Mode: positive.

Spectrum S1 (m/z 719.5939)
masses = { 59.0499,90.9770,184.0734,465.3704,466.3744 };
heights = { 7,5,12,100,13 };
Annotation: Candidate ion formulas, none certain: C43H79N2O6+, score 0.13. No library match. Retention time: 4240 s.

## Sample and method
Source: Bathymodiolus brooksi
Mass spectrometer: Q Exactive
Preparation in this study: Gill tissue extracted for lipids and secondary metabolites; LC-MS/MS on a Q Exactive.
Material: gill tissue
Study: Bathymodiolus comp
Tags: metabolomics
Repository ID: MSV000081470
